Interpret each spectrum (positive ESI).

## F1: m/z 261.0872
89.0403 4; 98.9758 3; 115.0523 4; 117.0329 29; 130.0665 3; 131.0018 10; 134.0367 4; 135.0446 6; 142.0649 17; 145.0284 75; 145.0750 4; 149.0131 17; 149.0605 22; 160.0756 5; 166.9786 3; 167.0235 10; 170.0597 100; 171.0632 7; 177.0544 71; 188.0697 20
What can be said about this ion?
C13H13N2O4+; most likely C13H12N2O4 as [M+H]+. No structure assigned. Estimated probability 0.86. Observed at 167 s.
Peak assignments: 188.0697 C11H10NO2+ (C2H3NO2 lost) | 177.0544 C10H9O3+ (C3H4N2O lost) | 170.0597 C11H8NO+ (C2H5NO3 lost) | 160.0756 C10H10NO+ | 149.0605 C9H9O2+ | 145.0284 C9H5O2+ | 142.0649 C10H8N+ | 135.0446 C8H7O2+ | 117.0329 C8H5O+
Possible structures for C13H12N2O4 [M+H]+ (probability): COc1cc(C=CC(=O)Nc2cnoc2)ccc1O (in silico) (0.09) | COc1cc(C=CC(=O)Nc2ccon2)ccc1O (in silico) (0.08) | not listed (0.83)

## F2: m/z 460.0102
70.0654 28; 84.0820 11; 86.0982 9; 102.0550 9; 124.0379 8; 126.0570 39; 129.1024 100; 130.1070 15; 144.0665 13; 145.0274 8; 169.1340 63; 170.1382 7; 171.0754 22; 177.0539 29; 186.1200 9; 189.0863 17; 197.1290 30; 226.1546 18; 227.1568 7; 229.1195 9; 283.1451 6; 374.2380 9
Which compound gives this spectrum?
Fragments with one fitting formula: 169.1340 C9H17N2O+, 129.1024 C6H13N2O+, 102.0550 C4H8NO2+, 70.0654 C4H8N+. Commonly read as 70.0654 (proline immonium), though other structures fit. Observed at 199 s.

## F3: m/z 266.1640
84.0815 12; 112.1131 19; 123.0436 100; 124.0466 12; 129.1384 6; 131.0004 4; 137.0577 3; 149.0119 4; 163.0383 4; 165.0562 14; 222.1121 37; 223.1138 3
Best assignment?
Fragments with one fitting formula: 129.1384 C7H17N2+. Observed at 162 s.

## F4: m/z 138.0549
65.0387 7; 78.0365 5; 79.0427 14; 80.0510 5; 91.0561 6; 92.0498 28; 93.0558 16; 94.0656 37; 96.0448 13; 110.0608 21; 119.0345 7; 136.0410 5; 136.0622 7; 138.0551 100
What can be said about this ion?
Best ion formula, uncertain: C7H8NO2+. A better scan would help confirm this. Estimated probability 0.70. Observed at 18 s.
Peak assignments: 138.0551 C7H8NO2+ precursor | 110.0608 C6H8NO+ (CO lost) | 96.0448 C5H6NO+ (C2H2O lost) | 94.0656 C6H8N+ (CO2 lost) | 92.0498 C6H6N+ (CH2O2 lost) | 65.0387 C5H5+ (C2H3NO2 lost)

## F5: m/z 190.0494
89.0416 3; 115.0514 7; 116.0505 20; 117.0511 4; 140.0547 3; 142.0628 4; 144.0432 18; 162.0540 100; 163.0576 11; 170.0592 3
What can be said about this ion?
Best ion formula, uncertain: C10H8NO3+. This ion alone may not settle the call. Estimated probability 0.75. Observed at 159 s.
Peak assignments: 162.0540 C9H8NO2+ (CO lost)

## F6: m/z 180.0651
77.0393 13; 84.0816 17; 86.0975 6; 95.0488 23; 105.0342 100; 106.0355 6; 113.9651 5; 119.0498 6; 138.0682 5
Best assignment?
Best ion formula, uncertain: C9H10NO3+. This ion alone may not settle the call. Estimated probability 0.52. Observed at 158 s.
Peak assignments: 119.0498 C8H7O+ (CH3NO2 lost) | 105.0342 C7H5O+ (C2H5NO2 lost) | 95.0488 C6H7O+ (C3H3NO2 lost) | 77.0393 C6H5+

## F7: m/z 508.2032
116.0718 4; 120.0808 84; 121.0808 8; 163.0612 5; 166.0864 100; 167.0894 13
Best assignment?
Fragments with one fitting formula: 166.0864 C9H12NO2+, 120.0808 C8H10N+. Commonly read as 120.0808 (phenylalanine immonium), though other structures fit. Observed at 49 s.

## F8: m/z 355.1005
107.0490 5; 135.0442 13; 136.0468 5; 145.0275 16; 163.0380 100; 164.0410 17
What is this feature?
Best ion formula, uncertain: C14H20NaO9+. The call may need more than this one scan. Estimated probability 0.52. Observed at 134 s.
Peak assignments: 163.0380 C9H7O3+ | 145.0275 C9H5O2+ | 135.0442 C8H7O2+ | 107.0490 C7H7O+

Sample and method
Source given for the study: food metagenome
Mass spectrometer: maXis
Preparation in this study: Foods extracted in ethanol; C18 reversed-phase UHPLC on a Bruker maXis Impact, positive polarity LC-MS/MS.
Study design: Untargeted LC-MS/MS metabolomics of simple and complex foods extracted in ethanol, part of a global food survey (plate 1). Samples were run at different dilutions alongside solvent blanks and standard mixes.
Material: food
Method: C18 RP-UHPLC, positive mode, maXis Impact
Extract: ethanol
Dose: 10x dilution
Data set: FOOD Project - Plate 1
